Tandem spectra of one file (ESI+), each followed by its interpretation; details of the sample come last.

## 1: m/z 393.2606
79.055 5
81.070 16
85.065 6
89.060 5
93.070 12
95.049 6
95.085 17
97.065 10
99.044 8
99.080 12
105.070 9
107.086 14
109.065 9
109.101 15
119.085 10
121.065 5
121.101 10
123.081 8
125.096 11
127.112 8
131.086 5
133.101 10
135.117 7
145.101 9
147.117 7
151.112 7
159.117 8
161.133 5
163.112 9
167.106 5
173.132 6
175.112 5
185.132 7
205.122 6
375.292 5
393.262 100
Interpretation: Low-mass fragments fit 163.112 C11H15O+, 161.133 C12H17+, 159.117 C12H15+, 151.112 C10H15O+, 147.117 C11H15+, 145.101 C11H13+, 135.117 C10H15+, 131.086 C10H11+, 127.112 C8H15O+, 121.065 C8H9O+, 119.085 C9H11+, 109.101 C8H13+, 109.065 C7H9O+, 107.086 C8H11+, 105.070 C8H9+, 99.080 C6H11O+, 99.044 C5H7O2+, 97.065 C6H9O+, 95.085 C7H11+, 95.049 C6H7O+, 93.070 C7H9+, 89.060 C4H9O2+, 85.065 C5H9O+, 81.070 C6H9+, 79.055 C6H7+. Commonly read as 89.060 (polyethylene glycol unit), though other structures fit. Tentative formulas, best first: C18H37N2O7+ (100% of fragment height). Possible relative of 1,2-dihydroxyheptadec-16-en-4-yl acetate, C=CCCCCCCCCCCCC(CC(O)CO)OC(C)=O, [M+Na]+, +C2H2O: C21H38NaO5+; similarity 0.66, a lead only. Eluted at 6.0 min.

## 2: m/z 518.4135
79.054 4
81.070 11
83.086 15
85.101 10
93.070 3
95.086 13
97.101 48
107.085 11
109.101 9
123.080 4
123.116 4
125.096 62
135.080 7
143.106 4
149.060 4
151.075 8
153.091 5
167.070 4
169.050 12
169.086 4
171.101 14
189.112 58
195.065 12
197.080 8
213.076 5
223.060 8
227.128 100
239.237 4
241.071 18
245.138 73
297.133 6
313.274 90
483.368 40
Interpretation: Low-mass fragments fit 171.101 C9H15O3+, 109.101 C8H13+, 107.085 C8H11+, 97.101 C7H13+, 95.086 C7H11+, 85.101 C6H13+, 83.086 C6H11+, 81.070 C6H9+. Eluted at 7.7 min.

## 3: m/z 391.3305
81.070 1
83.086 2 C6H11+
85.101 12 C6H13+
89.060 43
95.086 2
107.070 2
133.086 14
149.023 9
151.096 2
177.112 2
195.123 9
391.330 100 C22H44N2NaO2+ precursor
Interpretation: Ion C22H44N2NaO2+, likely [M+Na]+ of C22H44N2O2; structure open. Another ion of the same compound would help confirm this. Confidence 0.89. Eluted at 6.8 min.

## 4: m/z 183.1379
79.054 4 C6H7+
81.070 16 C6H9+
85.065 67 C5H9O+
93.070 6 C7H9+
95.049 5 C6H7O+
95.086 11 C7H11+
97.065 22 C6H9O+
99.044 5 C5H7O2+
100.957 3
105.070 10 C8H9+
107.086 4 C8H11+
109.065 6 C7H9O+
109.101 4
113.964 7
118.967 100
119.086 10 C9H11+
121.101 16
123.044 6
123.080 23
125.060 3
137.096 12 C9H13O+
141.983 34
147.117 4 C11H15+
165.127 32 C11H17O+
183.138 9 C11H19O2+ precursor
Interpretation: Ion formula C11H19O2+; adduct and structure open. Confidence 0.99. Eluted at 7.9 min.

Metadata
Species named by the depositors: Homo sapiens
Instrument: Q Exactive
Preparation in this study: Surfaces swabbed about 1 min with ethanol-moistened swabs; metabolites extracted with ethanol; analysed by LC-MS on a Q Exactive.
Extract: ethanol
Material: surface swab
Setting: house
Study: Homechem LCMS data
